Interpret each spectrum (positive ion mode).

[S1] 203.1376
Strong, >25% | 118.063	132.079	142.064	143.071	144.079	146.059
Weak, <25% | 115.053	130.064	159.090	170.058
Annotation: Tentatively Ala-Leu, CC(C)CC(NC(=O)C(C)N)C(=O)O or a related isomer (C9H18N2O3, [M+H]+). RT = 0.8 min

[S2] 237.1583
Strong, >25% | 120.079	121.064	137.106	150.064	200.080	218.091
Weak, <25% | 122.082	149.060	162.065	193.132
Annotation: By mass alone: 137.106 C8H13N2+, 121.064 C8H9O+. RT = 0.9 min

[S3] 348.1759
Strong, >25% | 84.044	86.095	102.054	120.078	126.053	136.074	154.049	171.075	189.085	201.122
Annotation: Tentatively Ser-Glu-Ile, CCC(C)C(NC(=O)C(CCC(=O)O)NC(=O)C(N)CO)C(=O)O or a related isomer (C14H25N3O7, [M+H]+). (p = 0.51). RT = 0.9 min.
Structure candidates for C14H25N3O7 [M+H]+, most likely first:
- 12% Ser-Glu-Leu, CC(C)CC(NC(=O)C(CCC(=O)O)NC(=O)C(N)CO)C(=O)O
- 10% Ser-Glu-Ile, CCC(C)C(NC(=O)C(CCC(=O)O)NC(=O)C(N)CO)C(=O)O
- 78% not listed
Assigned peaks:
- 201.122 C9H17N2O3+
- 189.085 C7H13N2O4+
- 171.075 C7H11N2O3+
- 154.049 C7H8NO3+
- 136.074 C8H10NO+
- 126.053 C6H8NO2+
- 102.054 C4H8NO2+
- 86.095 C5H12N+
- 84.044 C4H6NO+

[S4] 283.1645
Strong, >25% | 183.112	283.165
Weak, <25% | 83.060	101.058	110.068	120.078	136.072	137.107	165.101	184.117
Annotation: Ranked ion formulas (unconfirmed): C14H23N2O4+ 0.88. The first would be C14H22N2O4 as [M+H]+. Under C14H23N2O4+: main product ions: 183.112 C9H15N2O2+, 165.101 C9H13N2O+, 101.058 C5H9O2+, 83.060 C4H7N2+. RT = 1.0 min

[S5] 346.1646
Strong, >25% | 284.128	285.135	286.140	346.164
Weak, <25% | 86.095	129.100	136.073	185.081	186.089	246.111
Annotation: By mass alone: 86.095 C5H12N+. RT = 1.0 min

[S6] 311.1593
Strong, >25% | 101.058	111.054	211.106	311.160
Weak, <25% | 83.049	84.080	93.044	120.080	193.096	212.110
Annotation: Tentative composition C15H23N2O5+. This spectrum alone may not be enough to confirm it. (p = 0.56). RT = 1.0 min.
Assigned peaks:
- 311.160 C15H23N2O5+ (precursor)
- 211.106 C10H15N2O3+
- 193.096 C10H13N2O2+
- 120.080 C8H10N+
- 111.054 C5H7N2O+
- 101.058 C5H9O2+
- 93.044 C5H5N2+
- 84.080 C5H10N+
- 83.049 C5H7O+

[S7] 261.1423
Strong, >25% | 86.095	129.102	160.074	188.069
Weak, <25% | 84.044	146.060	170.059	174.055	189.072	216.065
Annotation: Tentative composition C11H21N2O5+. This scan alone may not settle the call. RT = 1.1 min

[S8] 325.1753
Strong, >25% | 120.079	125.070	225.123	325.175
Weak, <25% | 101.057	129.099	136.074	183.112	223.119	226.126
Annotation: By mass alone: 120.079 C8H10N+. Commonly read as 120.079 (phenylalanine immonium), though other structures fit. RT = 1.1 min

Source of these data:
Species: Homo sapiens
Instrument: maXis
Preparation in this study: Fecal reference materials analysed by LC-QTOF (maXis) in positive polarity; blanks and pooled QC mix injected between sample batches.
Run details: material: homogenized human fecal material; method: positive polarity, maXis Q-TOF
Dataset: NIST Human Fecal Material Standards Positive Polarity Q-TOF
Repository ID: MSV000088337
